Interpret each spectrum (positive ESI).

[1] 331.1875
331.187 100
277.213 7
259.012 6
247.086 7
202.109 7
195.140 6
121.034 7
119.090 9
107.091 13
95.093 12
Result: Ion formula probably C18H28NaO4+. A better scan would help confirm this. RT 328 s.

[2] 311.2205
294.214 26
293.211 100 C18H29O3+
177.129 11 C12H17O+
165.133 22
161.136 13
151.118 11
135.120 10
133.103 15 C10H13+
131.087 15 C10H11+
107.093 19
Result: Ion C18H31O4+, likely [M+H]+ of C18H30O4; structure open. Confidence 0.78. RT 339 s.

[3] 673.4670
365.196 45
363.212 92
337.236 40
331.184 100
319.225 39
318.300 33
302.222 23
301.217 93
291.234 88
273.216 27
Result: The ion is C40H65O8+. A better scan would help confirm this. RT 332 s.

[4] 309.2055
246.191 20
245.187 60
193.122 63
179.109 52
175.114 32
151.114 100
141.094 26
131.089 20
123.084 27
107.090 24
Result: The ion is C18H29O4+. A better scan would help confirm this. Some main peaks are unassigned, so the spectrum may be mixed. RT 330 s.

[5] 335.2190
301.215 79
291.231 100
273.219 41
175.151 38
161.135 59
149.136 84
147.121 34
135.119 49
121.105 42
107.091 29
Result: Ion formula probably C18H32NaO4+. A better scan would help confirm this. Some main peaks are unassigned, so the spectrum may be mixed. RT 331 s.

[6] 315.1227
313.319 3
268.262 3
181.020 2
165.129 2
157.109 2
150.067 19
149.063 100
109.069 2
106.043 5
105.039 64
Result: Ion formula probably C18H19O5+. A better scan would help confirm this. Some main peaks are unassigned, so the spectrum may be mixed. RT 336 s.

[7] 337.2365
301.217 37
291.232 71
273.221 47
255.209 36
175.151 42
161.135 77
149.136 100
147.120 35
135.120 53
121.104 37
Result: The ion is C20H33O4+. A better scan would help confirm this. Some main peaks are unassigned, so the spectrum may be mixed. RT 332 s.

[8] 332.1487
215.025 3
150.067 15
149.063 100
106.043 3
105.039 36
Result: Ion formula probably C18H22NO5+. This ion alone may not settle the call. Some main peaks are unassigned, so the spectrum may be mixed. RT 335 s.

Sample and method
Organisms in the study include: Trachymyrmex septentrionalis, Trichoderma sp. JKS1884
Instrument: maXis
Time: day 4
Treatment: Trichoderma sp. JKS1884
Material: fungus garden
Extract: dichloromethane:methanol 2:1
Dataset: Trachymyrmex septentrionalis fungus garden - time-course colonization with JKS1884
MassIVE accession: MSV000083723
